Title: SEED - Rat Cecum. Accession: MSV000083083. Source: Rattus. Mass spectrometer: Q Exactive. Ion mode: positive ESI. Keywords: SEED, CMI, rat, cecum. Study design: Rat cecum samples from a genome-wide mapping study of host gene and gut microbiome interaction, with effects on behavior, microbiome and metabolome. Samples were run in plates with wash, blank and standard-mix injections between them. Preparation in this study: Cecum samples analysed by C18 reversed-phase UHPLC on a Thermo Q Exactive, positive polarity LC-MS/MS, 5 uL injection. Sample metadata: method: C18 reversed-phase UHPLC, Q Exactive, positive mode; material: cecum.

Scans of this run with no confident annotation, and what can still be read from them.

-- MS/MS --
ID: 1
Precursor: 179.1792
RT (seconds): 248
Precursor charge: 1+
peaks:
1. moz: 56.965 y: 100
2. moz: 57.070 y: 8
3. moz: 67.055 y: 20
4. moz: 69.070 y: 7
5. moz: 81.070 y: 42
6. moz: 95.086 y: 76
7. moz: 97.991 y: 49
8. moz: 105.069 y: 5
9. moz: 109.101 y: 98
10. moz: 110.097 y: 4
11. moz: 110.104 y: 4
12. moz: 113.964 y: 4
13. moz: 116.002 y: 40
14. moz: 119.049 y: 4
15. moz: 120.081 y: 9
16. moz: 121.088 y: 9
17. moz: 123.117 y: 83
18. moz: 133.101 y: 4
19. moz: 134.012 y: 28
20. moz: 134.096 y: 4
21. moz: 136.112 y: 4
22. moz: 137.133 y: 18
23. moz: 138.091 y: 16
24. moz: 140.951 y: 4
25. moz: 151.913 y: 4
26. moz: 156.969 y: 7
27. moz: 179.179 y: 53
Ion formula C13H23+; adduct and structure open.
Peaks: 57.070 = C4H9+ (C9H14 lost); 67.055 = C5H7+ (C8H16 lost); 69.070 = C5H9+ (C8H14 lost); 81.070 = C6H9+ (C7H14 lost); 95.086 = C7H11+ (C6H12 lost); 109.101 = C8H13+ (C5H10 lost); 123.117 = C9H15+ (C4H8 lost); 137.133 = C10H17+ (C3H6 lost); 179.179 = precursor

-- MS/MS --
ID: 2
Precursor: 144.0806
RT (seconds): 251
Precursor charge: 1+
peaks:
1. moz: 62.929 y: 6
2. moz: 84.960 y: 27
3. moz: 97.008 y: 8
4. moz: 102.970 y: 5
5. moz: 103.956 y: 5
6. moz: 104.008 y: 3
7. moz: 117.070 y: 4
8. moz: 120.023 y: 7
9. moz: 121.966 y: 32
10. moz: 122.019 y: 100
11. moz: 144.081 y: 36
Reads as inorganic or metal-containing ion. This scan alone may not settle the call.

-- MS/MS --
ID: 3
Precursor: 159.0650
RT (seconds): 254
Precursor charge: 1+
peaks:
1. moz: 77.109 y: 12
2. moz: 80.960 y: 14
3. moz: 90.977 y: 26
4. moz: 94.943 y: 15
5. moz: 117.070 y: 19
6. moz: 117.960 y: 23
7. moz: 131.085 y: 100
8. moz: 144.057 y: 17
Tentative composition C7H11O4+. This scan alone may not settle the call.

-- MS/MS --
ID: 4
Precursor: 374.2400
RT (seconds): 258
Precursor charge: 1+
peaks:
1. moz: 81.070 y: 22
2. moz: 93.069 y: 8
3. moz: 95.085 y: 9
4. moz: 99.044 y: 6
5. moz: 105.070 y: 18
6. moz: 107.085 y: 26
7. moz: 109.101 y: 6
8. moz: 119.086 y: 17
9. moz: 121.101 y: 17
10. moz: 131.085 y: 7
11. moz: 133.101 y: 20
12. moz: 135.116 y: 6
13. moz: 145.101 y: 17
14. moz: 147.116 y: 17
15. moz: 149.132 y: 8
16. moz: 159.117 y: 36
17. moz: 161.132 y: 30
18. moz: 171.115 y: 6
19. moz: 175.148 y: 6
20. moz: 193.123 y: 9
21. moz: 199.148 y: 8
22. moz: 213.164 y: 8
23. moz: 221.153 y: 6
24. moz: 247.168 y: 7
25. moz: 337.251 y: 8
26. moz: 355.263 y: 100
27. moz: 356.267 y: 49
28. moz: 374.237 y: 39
Low-mass fragments fit 161.132 C12H17+, 159.117 C12H15+, 149.132 C11H17+, 145.101 C11H13+, 135.116 C10H15+, 133.101 C10H13+, 131.085 C10H11+, 121.101 C9H13+, 119.086 C9H11+, 109.101 C8H13+, 107.085 C8H11+, 105.070 C8H9+, 95.085 C7H11+, 93.069 C7H9+, 81.070 C6H9+.

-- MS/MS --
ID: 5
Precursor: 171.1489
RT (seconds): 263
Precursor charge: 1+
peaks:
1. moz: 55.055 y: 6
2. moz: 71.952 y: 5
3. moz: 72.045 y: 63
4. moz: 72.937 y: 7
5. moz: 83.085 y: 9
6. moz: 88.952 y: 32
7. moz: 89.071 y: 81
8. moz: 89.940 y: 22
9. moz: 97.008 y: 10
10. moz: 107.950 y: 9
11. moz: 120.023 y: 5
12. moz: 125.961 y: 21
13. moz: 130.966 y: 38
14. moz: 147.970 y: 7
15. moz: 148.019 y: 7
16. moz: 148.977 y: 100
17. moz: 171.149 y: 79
Tentative composition C9H19N2O+.

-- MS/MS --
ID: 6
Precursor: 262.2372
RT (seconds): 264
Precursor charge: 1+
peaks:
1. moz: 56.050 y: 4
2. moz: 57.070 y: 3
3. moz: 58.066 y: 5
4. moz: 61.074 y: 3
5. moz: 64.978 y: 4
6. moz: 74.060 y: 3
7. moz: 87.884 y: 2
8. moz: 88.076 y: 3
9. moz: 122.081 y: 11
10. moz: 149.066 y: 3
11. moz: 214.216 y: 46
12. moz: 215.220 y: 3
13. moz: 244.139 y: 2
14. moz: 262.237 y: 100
Tentatively N,N-bis(2-hydroxyethyl)decan-1-amine oxide, CCCCCCCCCC[N+]([O-])(CCO)CCO or a related isomer (C14H31NO3, [M+H]+).
Peaks: 56.050 = C3H6N+; 57.070 = C4H9+; 58.066 = C3H8N+; 74.060 = C3H8NO+ (C11H24O2 lost); 88.076 = C4H10NO+ (C10H22O2 lost); 122.081 = C4H12NO3+ (C10H20 lost); 214.216 = C13H28NO+ (CH4O2 lost); 262.237 = precursor
Candidates for C14H31NO3 [M+H]+, with the chance of each: N,N-bis(2-hydroxyethyl)decan-1-amine oxide, CCCCCCCCCC[N+]([O-])(CCO)CCO: 63%; something else: 37%

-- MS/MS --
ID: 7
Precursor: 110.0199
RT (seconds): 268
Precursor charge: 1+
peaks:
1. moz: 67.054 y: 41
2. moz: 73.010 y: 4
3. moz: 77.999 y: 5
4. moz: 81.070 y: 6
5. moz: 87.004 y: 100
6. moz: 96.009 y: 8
Probably not a sample metabolite as such: magnesium adduct ion, MgC2H4N3O+. This scan alone may not settle the call.

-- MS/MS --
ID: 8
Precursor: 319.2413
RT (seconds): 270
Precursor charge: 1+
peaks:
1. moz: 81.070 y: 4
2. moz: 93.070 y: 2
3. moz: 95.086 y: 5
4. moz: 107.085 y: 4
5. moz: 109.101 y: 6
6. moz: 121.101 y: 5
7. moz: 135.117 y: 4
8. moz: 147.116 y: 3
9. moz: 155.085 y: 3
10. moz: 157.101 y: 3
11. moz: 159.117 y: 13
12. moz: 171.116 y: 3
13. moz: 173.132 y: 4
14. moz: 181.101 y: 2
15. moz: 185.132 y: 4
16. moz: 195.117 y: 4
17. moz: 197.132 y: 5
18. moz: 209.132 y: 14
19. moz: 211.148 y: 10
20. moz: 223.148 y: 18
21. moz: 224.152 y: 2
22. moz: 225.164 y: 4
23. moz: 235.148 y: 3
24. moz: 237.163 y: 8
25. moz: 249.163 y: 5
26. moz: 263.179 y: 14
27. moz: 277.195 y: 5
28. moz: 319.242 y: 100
Tentative composition C24H31+.
Peaks: 81.070 = C6H9+; 93.070 = C7H9+; 95.086 = C7H11+; 107.085 = C8H11+; 109.101 = C8H13+; 121.101 = C9H13+ (C15H18 lost); 135.117 = C10H15+ (C14H16 lost); 147.116 = C11H15+ (C13H16 lost); 155.085 = C12H11+ (C12H20 lost); 157.101 = C12H13+ (C12H18 lost); 159.117 = C12H15+ (C12H16 lost); 171.116 = C13H15+ (C11H16 lost); 173.132 = C13H17+ (C11H14 lost); 181.101 = C14H13+ (C10H18 lost); 185.132 = C14H17+ (C10H14 lost); 195.117 = C15H15+ (C9H16 lost); 197.132 = C15H17+ (C9H14 lost); 209.132 = C16H17+ (C8H14 lost); 211.148 = C16H19+ (C8H12 lost); 223.148 = C17H19+ (C7H12 lost); 225.164 = C17H21+ (C7H10 lost); 235.148 = C18H19+ (C6H12 lost); 237.163 = C18H21+ (C6H10 lost); 249.163 = C19H21+ (C5H10 lost); 263.179 = C20H23+ (C4H8 lost); 277.195 = C21H25+ (C3H6 lost); 319.242 = precursor

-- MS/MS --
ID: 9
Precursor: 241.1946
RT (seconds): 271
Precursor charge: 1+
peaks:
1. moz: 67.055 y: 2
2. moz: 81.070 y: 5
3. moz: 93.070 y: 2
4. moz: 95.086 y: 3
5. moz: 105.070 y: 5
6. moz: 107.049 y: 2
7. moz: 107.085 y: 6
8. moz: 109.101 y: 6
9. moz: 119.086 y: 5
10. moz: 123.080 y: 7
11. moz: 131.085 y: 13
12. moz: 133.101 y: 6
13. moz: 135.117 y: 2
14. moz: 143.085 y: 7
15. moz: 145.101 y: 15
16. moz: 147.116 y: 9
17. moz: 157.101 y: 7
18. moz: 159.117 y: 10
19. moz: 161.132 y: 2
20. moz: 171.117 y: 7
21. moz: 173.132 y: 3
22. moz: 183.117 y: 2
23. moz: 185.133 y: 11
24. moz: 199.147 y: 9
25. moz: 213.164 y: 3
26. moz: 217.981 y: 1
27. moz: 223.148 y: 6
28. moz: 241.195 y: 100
C18H25+; most likely C18H28O2 as [M+H-2H2O]+. No structure assigned.
Peaks: 67.055 = C5H7+ (C13H18 lost); 81.070 = C6H9+ (C12H16 lost); 93.070 = C7H9+ (C11H16 lost); 95.086 = C7H11+ (C11H14 lost); 105.070 = C8H9+ (C10H16 lost); 107.085 = C8H11+ (C10H14 lost); 109.101 = C8H13+ (C10H12 lost); 119.086 = C9H11+ (C9H14 lost); 131.085 = C10H11+ (C8H14 lost); 133.101 = C10H13+ (C8H12 lost); 135.117 = C10H15+ (C8H10 lost); 143.085 = C11H11+ (C7H14 lost); 145.101 = C11H13+ (C7H12 lost); 147.116 = C11H15+ (C7H10 lost); 157.101 = C12H13+ (C6H12 lost); 159.117 = C12H15+ (C6H10 lost); 161.132 = C12H17+ (C6H8 lost); 171.117 = C13H15+ (C5H10 lost); 173.132 = C13H17+ (C5H8 lost); 183.117 = C14H15+ (C4H10 lost); 185.133 = C14H17+ (C4H8 lost); 199.147 = C15H19+ (C3H6 lost); 213.164 = C16H21+ (C2H4 lost); 241.195 = precursor
Candidates, with the chance of each: 19 norandrosterone, CC12CCC3C4CCC(O)CC4CCC3C1CCC2=O as [M+H-2H2O]+: 26%; CC1=C2CCC3C4=C(CCC3C2CC1)CC(O)CC4 as [M+H-H2O]+: 8%; CC12CCC3C4=C(CCCC4)CCC3C1CCC2=O as [M+H-H2O]+: 3%; something else: 63%

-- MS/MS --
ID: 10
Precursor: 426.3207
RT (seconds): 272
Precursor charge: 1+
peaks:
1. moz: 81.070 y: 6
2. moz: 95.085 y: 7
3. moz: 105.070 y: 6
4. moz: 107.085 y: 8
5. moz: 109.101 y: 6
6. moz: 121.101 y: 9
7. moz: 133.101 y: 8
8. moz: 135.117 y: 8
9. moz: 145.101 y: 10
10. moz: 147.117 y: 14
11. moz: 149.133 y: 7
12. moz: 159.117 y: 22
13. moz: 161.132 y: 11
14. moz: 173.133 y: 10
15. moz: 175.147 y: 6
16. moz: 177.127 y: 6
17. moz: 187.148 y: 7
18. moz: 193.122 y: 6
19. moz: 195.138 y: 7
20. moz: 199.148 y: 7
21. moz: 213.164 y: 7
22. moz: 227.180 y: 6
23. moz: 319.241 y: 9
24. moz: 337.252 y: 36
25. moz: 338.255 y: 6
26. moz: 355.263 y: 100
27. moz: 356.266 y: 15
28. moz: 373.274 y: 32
Likely Muricholic acid, CC(CCC(=O)O)C1CCC2C3C(O)C(O)C4CC(O)CCC4(C)C3CCC12C (C24H40O5, [M+NH4]+). Class: Steroids and steroid derivatives.
Peaks: 81.070 = C6H9+; 95.085 = C7H11+; 105.070 = C8H9+; 107.085 = C8H11+; 109.101 = C8H13+; 121.101 = C9H13+; 133.101 = C10H13+; 135.117 = C10H15+; 145.101 = C11H13+; 147.117 = C11H15+; 149.133 = C11H17+; 159.117 = C12H15+; 161.132 = C12H17+; 173.133 = C13H17+; 175.147 = C13H19+; 177.127 = C12H17O+; 187.148 = C14H19+; 193.122 = C12H17O2+; 195.138 = C12H19O2+; 199.148 = C15H19+; 213.164 = C16H21+; 227.180 = C17H23+ (C7H21NO5 lost); 337.252 = C24H33O+ (H11NO4 lost); 355.263 = C24H35O2+ (H9NO3 lost); 373.274 = C24H37O3+ (2 H2O + NH3 lost)
Candidates for C24H40O5 [M+NH4]+, with the chance of each: Muricholic acid, CC(CCC(=O)O)C1CCC2C3C(O)C(O)C4CC(O)CCC4(C)C3CCC12C: 73%; CC(CCC(=O)O)C1CCC2C3C(O)CC4CC(O)CCC4(C)C3C(O)CC12C: 5%; something else: 22%

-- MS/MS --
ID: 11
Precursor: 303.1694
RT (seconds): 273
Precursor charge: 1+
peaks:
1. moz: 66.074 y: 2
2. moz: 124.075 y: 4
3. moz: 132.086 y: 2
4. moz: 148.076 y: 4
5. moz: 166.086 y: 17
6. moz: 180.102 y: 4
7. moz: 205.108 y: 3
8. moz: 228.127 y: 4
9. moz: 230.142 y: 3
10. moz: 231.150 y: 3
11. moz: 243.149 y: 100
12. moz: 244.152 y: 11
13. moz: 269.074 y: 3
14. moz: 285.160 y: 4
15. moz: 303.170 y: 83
Tentatively CCC1=C(C)C(=O)NC1=Cc1[nH]c(C)c(CCC(=O)O)c1C or a related isomer (C17H22N2O3, [M+H]+). Class: Tetrapyrroles and derivatives.
Peaks: 124.075 = C7H10NO+ (C10H13NO2 lost); 166.086 = C9H12NO2+ (C8H11NO lost); 243.149 = C15H19N2O+ (C2H4O2 lost); 285.160 = C17H21N2O2+ (H2O lost); 303.170 = precursor
Candidates for C17H22N2O3 [M+H]+, with the chance of each: CCC1=C(C)C(=O)NC1=Cc1[nH]c(C)c(CCC(=O)O)c1C: 29%; CCC1=C(CC)C(=Cc2[nH]cc(CCC(=O)O)c2C)NC1=O: 5%; CCC1=C(C)C(=O)NC1=Cc1cc(C)c(CCCC(=O)O)[nH]1: 4%; something else: 62%

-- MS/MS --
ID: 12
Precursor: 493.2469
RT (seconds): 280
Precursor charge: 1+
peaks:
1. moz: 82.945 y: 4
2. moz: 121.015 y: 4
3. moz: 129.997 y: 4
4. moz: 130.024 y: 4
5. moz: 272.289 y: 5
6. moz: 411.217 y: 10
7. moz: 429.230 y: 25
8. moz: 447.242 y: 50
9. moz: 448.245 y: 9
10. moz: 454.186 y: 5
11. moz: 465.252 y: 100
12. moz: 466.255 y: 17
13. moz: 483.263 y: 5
Neutral losses: CO to 465.252, CH2O2 to 447.242, CH2O2 + H2O to 429.230.

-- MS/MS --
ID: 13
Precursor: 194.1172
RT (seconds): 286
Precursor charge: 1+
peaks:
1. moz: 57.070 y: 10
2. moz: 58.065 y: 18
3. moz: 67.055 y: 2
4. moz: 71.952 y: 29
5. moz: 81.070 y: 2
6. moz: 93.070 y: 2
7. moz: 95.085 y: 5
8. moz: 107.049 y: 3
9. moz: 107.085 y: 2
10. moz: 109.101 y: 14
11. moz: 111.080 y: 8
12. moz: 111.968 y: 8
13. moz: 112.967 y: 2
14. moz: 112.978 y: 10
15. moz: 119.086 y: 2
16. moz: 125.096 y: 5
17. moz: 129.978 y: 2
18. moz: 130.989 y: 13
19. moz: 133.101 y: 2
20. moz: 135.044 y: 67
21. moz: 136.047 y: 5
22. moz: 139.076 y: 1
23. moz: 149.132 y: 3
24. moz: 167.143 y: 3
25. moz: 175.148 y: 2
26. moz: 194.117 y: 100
C11H16NO2+; most likely C11H16NO2 as [M]+. No structure assigned.
Peaks: 57.070 = C4H9+ (C7H7NO2 lost); 58.065 = C3H8N+ (C8H8O2 lost); 95.085 = C7H11+ (C4H5NO2 lost); 109.101 = C8H13+ (C3H3NO2 lost); 111.080 = C7H11O+ (C4H5NO lost); 125.096 = C8H13O+ (C3H3NO lost); 135.044 = C8H7O2+ (C3H9N lost); 194.117 = precursor
Candidates for C11H16NO2 [M]+, with the chance of each: (4-carboxyphenyl)methyl-trimethylazanium, C[N+](C)(C)Cc1ccc(C(=O)O)cc1: 46%; something else: 54%

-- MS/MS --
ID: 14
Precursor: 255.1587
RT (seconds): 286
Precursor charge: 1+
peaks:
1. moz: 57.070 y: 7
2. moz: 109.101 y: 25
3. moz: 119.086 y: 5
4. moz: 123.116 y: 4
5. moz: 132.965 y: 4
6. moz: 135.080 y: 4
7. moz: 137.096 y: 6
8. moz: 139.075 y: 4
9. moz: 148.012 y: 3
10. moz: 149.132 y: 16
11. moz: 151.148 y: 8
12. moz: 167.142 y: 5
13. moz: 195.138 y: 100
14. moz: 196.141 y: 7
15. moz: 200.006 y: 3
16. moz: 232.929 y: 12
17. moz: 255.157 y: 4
C14H23O4+; most likely C14H22O4 as [M+H]+. No structure assigned.
Peaks: 57.070 = C4H9+ (C10H14O4 lost); 109.101 = C8H13+ (C6H10O4 lost); 119.086 = C9H11+ (C5H12O4 lost); 137.096 = C9H13O+ (C5H10O3 lost); 139.075 = C8H11O2+ (C6H12O2 lost); 149.132 = C11H17+ (C3H6O4 lost); 151.148 = C11H19+ (C3H4O4 lost); 167.142 = C11H19O+ (C3H4O3 lost); 195.138 = C12H19O2+ (C2H4O2 lost); 255.157 = precursor

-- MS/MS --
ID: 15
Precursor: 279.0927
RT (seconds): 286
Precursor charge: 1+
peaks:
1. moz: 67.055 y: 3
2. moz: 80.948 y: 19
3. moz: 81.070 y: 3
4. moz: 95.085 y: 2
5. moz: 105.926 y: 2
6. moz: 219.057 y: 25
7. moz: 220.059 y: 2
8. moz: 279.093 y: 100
Tentative composition C18H16OP+.

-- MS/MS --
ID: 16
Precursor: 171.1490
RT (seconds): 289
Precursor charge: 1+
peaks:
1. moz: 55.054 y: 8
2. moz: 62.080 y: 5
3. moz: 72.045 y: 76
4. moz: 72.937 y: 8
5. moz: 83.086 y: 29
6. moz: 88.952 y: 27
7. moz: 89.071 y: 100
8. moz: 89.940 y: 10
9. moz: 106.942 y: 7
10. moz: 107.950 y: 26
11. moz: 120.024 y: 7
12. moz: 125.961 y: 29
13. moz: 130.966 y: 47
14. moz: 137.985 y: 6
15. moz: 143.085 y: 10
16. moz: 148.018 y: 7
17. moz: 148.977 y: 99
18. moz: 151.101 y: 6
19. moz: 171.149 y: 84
Tentatively 3-Cyclohexyl-1,1-dimethylurea, CN(C)C(=O)NC1CCCCC1 (C9H18N2O, [M+H]+).

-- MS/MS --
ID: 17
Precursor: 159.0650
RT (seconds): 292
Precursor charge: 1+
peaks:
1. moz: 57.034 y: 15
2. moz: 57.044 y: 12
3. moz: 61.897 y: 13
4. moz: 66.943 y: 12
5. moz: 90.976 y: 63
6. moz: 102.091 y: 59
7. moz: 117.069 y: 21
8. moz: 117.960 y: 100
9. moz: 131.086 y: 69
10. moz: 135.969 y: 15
Reads as inorganic or metal-containing ion. This scan alone may not settle the call.

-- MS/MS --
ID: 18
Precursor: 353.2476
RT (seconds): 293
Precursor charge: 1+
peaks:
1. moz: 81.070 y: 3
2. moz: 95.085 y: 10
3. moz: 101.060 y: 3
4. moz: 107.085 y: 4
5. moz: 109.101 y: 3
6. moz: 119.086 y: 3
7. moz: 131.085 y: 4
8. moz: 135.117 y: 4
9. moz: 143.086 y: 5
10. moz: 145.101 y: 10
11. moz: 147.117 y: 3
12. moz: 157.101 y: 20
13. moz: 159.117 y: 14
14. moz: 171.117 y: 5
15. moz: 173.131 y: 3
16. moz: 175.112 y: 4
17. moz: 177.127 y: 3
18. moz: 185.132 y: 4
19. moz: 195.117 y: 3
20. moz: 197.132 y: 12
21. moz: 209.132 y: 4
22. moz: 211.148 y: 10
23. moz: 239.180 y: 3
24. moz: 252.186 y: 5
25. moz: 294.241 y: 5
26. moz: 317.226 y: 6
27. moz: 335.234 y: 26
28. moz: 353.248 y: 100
Ion formula C24H33O2+; adduct and structure open. Class: Steroids and steroid derivatives.
Peaks: 81.070 = C6H9+; 95.085 = C7H11+; 101.060 = C5H9O2+; 107.085 = C8H11+; 109.101 = C8H13+; 119.086 = C9H11+; 131.085 = C10H11+; 135.117 = C10H15+; 143.086 = C11H11+; 145.101 = C11H13+; 147.117 = C11H15+; 157.101 = C12H13+ (C12H20O2 lost); 159.117 = C12H15+ (C12H18O2 lost); 171.117 = C13H15+ (C11H18O2 lost); 173.131 = C13H17+ (C11H16O2 lost); 175.112 = C12H15O+ (C12H18O lost); 177.127 = C12H17O+ (C12H16O lost); 185.132 = C14H17+ (C10H16O2 lost); 195.117 = C15H15+ (C9H18O2 lost); 197.132 = C15H17+ (C9H16O2 lost); 209.132 = C16H17+ (C8H16O2 lost); 211.148 = C16H19+ (C8H14O2 lost); 239.180 = C18H23+ (C6H10O2 lost); 252.186 = C19H24+•; 317.226 = C24H29+ (2 H2O lost); 353.248 = precursor

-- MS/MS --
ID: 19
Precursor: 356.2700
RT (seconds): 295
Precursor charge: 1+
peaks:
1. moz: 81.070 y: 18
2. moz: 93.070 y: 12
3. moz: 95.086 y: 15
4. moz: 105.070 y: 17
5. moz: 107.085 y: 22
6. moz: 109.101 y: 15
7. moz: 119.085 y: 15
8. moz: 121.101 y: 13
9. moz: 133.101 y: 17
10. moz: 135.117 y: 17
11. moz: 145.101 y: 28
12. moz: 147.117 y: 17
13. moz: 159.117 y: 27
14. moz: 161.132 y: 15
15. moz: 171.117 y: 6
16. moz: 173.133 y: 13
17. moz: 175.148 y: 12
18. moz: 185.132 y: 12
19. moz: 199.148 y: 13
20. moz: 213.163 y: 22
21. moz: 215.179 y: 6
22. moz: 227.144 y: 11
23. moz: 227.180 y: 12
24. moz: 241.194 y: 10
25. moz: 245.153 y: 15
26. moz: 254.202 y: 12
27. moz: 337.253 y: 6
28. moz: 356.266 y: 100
Candidate ion formulas, none certain: C22H34N3O+ (95% of fragment height). Low-mass fragments fit 173.133 C13H17+, 171.117 C13H15+, 161.132 C12H17+, 159.117 C12H15+, 147.117 C11H15+, 145.101 C11H13+, 135.117 C10H15+, 133.101 C10H13+, 121.101 C9H13+, 119.085 C9H11+, 109.101 C8H13+, 107.085 C8H11+, 105.070 C8H9+, 95.086 C7H11+, 93.070 C7H9+, 81.070 C6H9+.
